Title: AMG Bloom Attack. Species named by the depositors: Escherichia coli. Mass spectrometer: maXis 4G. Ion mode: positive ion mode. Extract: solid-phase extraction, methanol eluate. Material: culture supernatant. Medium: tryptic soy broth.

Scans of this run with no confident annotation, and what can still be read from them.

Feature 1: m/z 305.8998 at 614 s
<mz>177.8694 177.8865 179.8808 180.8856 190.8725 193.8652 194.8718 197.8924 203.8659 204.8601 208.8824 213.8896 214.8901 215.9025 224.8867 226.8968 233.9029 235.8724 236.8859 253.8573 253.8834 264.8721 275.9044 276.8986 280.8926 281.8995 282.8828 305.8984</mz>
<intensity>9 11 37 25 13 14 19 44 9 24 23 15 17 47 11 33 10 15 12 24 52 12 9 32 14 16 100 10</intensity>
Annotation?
Reads as inorganic or metal-containing ion. A better scan would help confirm this. (p = 0.78)

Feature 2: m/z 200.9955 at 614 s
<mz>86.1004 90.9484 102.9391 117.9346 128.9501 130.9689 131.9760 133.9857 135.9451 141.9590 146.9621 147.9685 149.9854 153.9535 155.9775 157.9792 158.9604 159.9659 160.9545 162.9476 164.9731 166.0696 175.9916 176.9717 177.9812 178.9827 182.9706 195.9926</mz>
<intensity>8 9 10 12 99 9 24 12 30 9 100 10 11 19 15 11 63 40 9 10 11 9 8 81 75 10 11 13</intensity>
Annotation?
Reads as inorganic or metal-containing ion. (p = 0.80)

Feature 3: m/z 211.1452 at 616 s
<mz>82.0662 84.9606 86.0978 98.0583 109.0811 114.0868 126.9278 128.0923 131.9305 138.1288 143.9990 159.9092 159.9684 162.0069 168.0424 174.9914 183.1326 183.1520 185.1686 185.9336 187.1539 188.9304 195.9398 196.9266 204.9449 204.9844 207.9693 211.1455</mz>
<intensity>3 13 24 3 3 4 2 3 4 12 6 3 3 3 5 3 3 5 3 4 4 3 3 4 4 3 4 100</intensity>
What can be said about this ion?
Ion formula probably C11H19N2O2+.

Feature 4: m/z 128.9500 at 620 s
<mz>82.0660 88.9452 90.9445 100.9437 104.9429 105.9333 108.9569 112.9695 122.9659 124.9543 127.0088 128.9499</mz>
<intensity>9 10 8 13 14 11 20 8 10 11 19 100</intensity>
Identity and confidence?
Ion formula probably C2H3Cl2O2+. A better scan would help confirm this.

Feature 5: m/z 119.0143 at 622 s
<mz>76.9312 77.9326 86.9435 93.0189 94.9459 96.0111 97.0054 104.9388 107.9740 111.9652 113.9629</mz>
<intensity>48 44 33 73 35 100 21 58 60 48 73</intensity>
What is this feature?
Reads as inorganic or metal-containing ion. A better scan would help confirm this. (p = 0.67)

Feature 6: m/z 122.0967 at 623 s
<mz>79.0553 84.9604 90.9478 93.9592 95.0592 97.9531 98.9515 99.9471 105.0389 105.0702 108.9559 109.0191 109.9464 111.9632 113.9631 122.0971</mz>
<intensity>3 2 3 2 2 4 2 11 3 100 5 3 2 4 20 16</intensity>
<annotation>"" "" "" "" "" "" "" "" "" "C8H9+ (NH3 lost)" "" "" "" "" "" "C8H12N+ precursor"</annotation>
What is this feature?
The ion is C8H12N+. A better scan would help confirm this. (p = 0.96)

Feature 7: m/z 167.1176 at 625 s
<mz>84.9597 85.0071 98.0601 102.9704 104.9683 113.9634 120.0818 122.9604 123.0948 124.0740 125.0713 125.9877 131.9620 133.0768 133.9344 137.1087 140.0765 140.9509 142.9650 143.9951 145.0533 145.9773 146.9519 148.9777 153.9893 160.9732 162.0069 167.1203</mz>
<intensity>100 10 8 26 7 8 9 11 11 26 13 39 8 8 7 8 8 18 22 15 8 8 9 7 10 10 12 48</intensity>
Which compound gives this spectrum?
Ion formula probably C9H15N2O+. A better scan would help confirm this. Some main peaks are unassigned, so the spectrum may be mixed.

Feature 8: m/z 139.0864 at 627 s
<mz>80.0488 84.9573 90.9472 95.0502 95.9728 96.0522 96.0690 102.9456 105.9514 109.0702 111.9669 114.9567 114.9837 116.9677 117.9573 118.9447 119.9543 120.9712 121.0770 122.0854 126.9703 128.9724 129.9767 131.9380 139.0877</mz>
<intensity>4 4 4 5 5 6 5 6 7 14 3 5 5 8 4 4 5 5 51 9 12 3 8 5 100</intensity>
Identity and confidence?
Ion formula probably C7H11N2O+.

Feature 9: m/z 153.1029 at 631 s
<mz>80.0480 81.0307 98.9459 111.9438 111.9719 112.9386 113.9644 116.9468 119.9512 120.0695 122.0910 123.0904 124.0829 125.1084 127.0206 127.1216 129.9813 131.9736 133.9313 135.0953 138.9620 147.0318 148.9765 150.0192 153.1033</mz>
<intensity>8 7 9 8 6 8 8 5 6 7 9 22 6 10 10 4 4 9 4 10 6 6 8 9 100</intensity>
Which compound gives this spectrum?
Ion formula probably C8H13N2O+. A better scan would help confirm this.

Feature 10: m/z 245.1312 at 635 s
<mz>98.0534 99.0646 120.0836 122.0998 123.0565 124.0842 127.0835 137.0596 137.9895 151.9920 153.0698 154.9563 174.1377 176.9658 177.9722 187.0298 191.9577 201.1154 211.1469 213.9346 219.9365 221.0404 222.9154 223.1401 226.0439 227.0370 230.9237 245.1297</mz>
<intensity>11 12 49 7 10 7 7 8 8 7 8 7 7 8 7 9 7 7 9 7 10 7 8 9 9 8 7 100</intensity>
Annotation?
Ion formula probably C14H17N2O2+. A better scan would help confirm this.

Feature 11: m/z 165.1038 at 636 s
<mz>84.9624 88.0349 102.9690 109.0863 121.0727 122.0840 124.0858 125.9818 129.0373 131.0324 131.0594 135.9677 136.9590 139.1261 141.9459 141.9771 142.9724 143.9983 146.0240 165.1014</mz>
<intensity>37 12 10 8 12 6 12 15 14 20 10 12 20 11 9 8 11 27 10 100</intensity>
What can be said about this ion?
Ion formula probably C9H13N2O+. A better scan would help confirm this. Some main peaks are unassigned, so the spectrum may be mixed.

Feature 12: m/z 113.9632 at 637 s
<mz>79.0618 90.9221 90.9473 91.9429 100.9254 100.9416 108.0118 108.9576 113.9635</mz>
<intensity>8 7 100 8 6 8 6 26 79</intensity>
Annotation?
Reads as inorganic or metal-containing ion. (p = 0.80)

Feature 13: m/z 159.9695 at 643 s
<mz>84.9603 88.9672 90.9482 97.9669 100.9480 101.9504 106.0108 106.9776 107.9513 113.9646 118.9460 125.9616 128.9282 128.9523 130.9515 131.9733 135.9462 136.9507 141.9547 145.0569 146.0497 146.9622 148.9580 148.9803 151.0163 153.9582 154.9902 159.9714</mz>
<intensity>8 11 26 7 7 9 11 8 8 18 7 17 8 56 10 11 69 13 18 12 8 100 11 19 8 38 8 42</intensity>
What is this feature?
Reads as inorganic or metal-containing ion. A better scan would help confirm this. (p = 0.78)

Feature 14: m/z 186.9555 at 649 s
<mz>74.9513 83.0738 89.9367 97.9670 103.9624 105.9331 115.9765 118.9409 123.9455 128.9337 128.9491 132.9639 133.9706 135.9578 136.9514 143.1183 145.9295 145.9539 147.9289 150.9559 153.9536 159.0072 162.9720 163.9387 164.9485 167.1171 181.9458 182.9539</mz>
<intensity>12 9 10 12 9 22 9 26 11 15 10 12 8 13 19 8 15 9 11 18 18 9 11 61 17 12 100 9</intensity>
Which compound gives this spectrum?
Ion formula probably C4H5Cl2O4+. A better scan would help confirm this. Some main peaks are unassigned, so the spectrum may be mixed.

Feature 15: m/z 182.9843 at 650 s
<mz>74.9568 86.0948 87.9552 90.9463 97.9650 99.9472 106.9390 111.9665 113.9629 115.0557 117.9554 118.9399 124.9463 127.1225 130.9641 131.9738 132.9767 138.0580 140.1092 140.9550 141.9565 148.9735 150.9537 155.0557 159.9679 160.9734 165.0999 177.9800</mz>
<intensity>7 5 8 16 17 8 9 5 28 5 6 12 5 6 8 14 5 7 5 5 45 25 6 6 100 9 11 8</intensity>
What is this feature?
Reads as inorganic or metal-containing ion. (p = 0.80)

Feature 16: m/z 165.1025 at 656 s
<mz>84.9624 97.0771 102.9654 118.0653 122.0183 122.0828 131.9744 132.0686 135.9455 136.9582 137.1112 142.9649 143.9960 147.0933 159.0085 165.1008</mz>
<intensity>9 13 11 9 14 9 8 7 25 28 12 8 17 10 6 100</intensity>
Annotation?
Ion formula probably C9H13N2O+. A better scan would help confirm this.

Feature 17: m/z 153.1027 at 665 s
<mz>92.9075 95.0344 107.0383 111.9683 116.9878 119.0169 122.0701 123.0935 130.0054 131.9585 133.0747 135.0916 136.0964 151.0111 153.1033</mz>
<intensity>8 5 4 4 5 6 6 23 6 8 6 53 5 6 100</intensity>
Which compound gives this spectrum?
Ion formula probably C8H13N2O+.

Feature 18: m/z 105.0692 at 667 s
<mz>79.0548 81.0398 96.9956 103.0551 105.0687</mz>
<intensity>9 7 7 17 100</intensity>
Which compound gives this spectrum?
The ion is C8H9+. A better scan would help confirm this.

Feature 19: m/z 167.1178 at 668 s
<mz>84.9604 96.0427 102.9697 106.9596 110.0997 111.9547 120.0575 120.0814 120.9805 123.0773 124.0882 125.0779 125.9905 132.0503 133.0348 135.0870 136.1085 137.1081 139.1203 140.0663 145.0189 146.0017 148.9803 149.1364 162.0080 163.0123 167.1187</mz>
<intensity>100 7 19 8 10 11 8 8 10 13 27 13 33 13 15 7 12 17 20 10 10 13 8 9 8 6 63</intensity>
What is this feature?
Ion formula probably C9H15N2O+. A better scan would help confirm this. Some main peaks are unassigned, so the spectrum may be mixed.
